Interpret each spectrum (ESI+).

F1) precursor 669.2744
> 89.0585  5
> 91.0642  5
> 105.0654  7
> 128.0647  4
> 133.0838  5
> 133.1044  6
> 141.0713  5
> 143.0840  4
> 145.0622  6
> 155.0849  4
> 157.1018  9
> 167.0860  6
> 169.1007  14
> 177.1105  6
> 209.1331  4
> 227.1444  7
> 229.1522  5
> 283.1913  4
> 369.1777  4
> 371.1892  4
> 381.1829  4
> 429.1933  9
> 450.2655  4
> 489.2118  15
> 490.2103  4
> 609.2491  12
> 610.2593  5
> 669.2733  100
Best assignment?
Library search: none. No formula scored well. Neutral losses: C2H4O2 to 609.2491. Low-mass fragments fit 169.1007 C13H13+, 155.0849 C12H11+, 143.0840 C11H11+, 105.0654 C3H9N2O2+, 89.0585 C4H9O2+. Commonly read as 89.0585 (polyethylene glycol unit), though other structures fit. RT 3.5 min.

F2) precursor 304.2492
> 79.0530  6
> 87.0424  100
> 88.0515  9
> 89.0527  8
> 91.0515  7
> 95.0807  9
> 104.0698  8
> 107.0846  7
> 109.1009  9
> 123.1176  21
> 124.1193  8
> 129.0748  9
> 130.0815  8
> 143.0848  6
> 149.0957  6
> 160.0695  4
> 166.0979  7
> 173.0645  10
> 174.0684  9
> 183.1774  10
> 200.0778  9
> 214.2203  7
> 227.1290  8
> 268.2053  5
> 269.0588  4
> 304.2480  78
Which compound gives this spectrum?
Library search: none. No formula scored well. Low-mass fragments fit 104.0698 C4H10NO2+. RT 3.6 min.

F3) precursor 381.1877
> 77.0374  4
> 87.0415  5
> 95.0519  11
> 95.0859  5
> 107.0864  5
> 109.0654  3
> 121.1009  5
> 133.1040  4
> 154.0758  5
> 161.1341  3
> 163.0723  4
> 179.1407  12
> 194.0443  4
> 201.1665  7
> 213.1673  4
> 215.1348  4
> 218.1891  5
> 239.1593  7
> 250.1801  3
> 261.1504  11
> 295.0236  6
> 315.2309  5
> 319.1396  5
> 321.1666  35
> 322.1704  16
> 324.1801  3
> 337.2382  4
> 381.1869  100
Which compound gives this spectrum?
Best ion formula, uncertain: C18H30NaO7+. RT 3.8 min.

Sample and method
Organism: Homo sapiens
Instrument: maXis
Sample: extract: 90% ethanol; method: RP C18 LC-MS/MS positive, maXis qTOF; material: feces (swab extract)
Dataset: AMG 500 antibiotics 09222016
MassIVE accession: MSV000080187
